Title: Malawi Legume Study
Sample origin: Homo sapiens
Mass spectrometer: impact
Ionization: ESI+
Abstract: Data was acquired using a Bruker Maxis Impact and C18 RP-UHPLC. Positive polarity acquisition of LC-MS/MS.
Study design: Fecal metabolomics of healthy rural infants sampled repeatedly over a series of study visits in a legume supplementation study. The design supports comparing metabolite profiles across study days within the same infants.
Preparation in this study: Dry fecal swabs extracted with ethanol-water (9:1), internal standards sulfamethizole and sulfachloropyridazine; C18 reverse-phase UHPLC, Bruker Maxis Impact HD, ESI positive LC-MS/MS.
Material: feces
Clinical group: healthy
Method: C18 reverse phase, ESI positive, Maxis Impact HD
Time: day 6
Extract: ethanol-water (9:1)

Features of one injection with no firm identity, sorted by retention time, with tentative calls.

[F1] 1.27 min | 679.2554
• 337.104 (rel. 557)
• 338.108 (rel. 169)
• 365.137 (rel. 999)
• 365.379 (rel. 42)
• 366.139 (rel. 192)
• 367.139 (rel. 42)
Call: Formula candidates: C40H39O10+ 0.34. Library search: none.

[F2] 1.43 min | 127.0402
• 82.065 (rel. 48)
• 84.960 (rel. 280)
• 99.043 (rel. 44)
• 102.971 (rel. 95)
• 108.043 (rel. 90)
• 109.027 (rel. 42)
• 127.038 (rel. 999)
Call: Tentative composition C6H7O3+. This scan alone may not settle the call.

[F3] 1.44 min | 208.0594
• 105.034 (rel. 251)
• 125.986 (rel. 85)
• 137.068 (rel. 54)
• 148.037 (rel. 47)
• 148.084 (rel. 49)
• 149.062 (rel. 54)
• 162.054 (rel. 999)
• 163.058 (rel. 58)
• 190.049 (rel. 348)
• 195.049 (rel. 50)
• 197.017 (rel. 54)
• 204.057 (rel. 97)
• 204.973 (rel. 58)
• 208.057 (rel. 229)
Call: Losses from the precursor: H2O to 190.049, CH2O2 to 162.054. Ion formula C10H10NO4+; adduct and structure open. This scan alone may not settle the call.

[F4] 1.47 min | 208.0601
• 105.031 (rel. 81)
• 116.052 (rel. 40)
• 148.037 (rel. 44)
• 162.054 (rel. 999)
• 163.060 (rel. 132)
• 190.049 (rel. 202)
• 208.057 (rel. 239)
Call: Losses from the precursor: H2O to 190.049, CH2O2 to 162.054. Ion C10H10NO4+, likely [M+H]+ of C10H9NO4; structure open. This scan alone may not settle the call. (p = 0.85)

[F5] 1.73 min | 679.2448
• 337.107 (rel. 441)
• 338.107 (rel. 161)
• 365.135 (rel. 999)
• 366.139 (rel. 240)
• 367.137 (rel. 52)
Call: Tentative composition C35H35N8O5S+. This scan alone may not settle the call. (p = 0.66).
Structure candidates for C35H34N8O5S [M+H]+, most likely first: [C-]#[N+]C(=Cc1cc2c(s1)-c1ccc(N(C)CCOC(=O)NCc3ccc(COc4nc(N)nc5nc[nH]c45)cc3)cc1C2(C)C)C(=O)OC: 0.15; COC(=O)C(C#N)=Cc1cc2c(s1)-c1ccc(N(C)CCOC(=O)NCc3ccc(COc4nc(N)nc5nc[nH]c45)cc3)cc1C2(C)C: 0.09; other: 0.76

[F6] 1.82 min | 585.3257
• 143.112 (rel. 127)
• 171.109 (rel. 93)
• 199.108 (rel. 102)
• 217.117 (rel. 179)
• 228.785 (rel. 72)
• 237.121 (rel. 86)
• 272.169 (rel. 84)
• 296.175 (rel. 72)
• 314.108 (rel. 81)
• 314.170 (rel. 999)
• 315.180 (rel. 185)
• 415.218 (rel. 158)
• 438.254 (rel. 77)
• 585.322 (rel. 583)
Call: Ion C26H45N6O9+, likely [M+H]+ of C26H44N6O9; structure open. Class: Polypeptides. This scan alone may not settle the call. (p = 0.89).
Structure candidates for C26H44N6O9 [M+H]+, most likely first: CC(N)C(=O)NC(C(=O)NC(C(=O)N1CCCC1C(=O)N1CCCC1C(=O)NC(C(=O)O)C(C)O)C(C)O)C(C)C (in silico): 0.12; other: 0.88

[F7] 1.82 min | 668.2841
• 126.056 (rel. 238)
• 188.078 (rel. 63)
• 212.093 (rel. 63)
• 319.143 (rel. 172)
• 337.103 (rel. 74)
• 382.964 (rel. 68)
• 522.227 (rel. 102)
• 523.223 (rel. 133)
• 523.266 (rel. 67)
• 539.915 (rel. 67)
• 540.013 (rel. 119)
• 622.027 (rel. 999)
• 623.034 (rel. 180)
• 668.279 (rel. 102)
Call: Losses from the precursor: C6H10O4 to 522.227. By mass alone: 126.056 C6H8NO2+. No formula scored well. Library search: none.

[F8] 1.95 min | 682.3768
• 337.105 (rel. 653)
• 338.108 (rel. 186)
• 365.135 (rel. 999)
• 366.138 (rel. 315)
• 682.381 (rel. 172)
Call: Formula candidates: C42H52NO7+ 0.18. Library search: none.

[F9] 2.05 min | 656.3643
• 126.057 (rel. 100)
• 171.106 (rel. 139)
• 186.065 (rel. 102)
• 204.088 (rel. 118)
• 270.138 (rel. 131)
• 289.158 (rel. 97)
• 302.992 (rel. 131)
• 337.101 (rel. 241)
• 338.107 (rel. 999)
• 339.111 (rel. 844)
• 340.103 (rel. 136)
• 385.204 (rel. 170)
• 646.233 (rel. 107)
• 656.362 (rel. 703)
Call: Tentative composition C29H50N7O10+. This scan alone may not settle the call. (p = 0.69)

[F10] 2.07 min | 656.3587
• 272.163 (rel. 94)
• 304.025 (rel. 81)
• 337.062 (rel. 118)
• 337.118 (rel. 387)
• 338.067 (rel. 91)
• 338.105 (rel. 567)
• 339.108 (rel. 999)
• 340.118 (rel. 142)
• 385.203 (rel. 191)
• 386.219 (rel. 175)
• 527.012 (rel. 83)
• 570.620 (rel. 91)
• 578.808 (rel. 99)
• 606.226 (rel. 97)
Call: Ion C29H50N7O10+, likely [M+H]+ of C29H49N7O10; structure open. This scan alone may not settle the call. (p = 0.79).
Structure candidates for C29H49N7O10 [M+H]+, most likely first: CC(N)C(=O)NC(C(=O)NC(C(=O)N1CCCC1C(=O)N1CCCC1C(=O)NC(C(=O)NC(C)C(=O)O)C(C)O)C(C)O)C(C)C (in silico): 0.11; other: 0.89

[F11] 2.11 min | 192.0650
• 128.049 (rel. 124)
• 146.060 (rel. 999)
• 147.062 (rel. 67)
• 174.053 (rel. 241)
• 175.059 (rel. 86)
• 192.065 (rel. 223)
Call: Losses from the precursor: H2O to 174.053, CH2O2 to 146.060, CH2O2 + H2O to 128.049. [M+H]+ of C10H9NO3; best candidate, uncertain: (2-oxo-2,3-dihydro-1H-indol-3-yl)acetic acid, O=C(O)CC1C(O)=Nc2ccccc21. This scan alone may not settle the call. (p = 0.55).
Structure candidates for C10H9NO3 [M+H]+, most likely first: (2-oxo-2,3-dihydro-1H-indol-3-yl)acetic acid, O=C(O)CC1C(O)=Nc2ccccc21: 0.55; 5-hydroxyindole-3-acetic acid, O=C(O)Cc1c[nH]c2ccc(O)cc12: 0.04; other: 0.41

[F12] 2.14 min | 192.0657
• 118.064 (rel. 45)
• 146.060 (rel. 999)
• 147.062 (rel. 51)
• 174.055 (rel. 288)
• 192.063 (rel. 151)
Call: Losses from the precursor: H2O to 174.055, CH2O2 to 146.060. Likely (2-oxo-2,3-dihydro-1H-indol-3-yl)acetic acid, O=C(O)CC1C(O)=Nc2ccccc21 (C10H9NO3, [M+H]+). Class: Indoles and derivatives. (p = 0.77).
Structure candidates for C10H9NO3 [M+H]+, most likely first: (2-oxo-2,3-dihydro-1H-indol-3-yl)acetic acid, O=C(O)CC1C(O)=Nc2ccccc21: 0.77; 4-hydroxy-1,2-dihydroquinoline-2-carboxylic acid, O=C(O)C1C=C(O)c2ccccc2N1: 0.03; other: 0.20

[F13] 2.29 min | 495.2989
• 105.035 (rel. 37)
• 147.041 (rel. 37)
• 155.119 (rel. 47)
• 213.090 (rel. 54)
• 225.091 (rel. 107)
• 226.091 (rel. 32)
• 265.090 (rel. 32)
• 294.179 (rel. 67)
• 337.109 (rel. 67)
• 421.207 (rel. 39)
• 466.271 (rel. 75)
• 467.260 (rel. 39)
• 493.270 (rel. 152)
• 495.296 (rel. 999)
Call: Tentative composition C28H39N4O4+. This scan alone may not settle the call.

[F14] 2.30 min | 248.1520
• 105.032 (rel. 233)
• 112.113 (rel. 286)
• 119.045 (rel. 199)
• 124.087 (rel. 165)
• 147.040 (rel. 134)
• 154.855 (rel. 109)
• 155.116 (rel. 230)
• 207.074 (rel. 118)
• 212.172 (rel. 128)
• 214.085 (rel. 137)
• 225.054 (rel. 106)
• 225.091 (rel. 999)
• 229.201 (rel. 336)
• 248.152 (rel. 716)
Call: By mass alone: 112.113 C7H14N+. No formula scored well. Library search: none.

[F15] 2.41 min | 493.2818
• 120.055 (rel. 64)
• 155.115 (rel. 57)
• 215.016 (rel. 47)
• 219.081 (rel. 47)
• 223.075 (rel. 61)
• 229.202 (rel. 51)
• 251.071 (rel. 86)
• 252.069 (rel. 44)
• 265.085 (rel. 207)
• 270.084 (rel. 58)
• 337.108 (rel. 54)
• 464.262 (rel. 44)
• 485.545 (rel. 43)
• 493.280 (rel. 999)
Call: [M+H]+ of C28H36N4O4; a weak lead is O=C1C2c3cc(ccc3OC2c2ccc(O)cc2)C2CC(O)=NCCCN1CCCCNCCCN2 or something close to it. This scan alone may not settle the call. (p = 0.51).
Structure candidates for C28H36N4O4 [M+H]+, most likely first: O=C1C2c3cc(ccc3OC2c2ccc(O)cc2)C2CC(O)=NCCCN1CCCCNCCCN2: 0.34; O=C1CC2NCCCNCCCCN(CCCN1)C(=O)C1c3c(cccc32)OC1c1ccc(O)cc1: 0.10; O=C1CC2NCCCNCCCCN(CCCN1)C(=O)C=Cc1ccc(O)c(c1)Oc1ccc2cc1: 0.05; other: 0.51
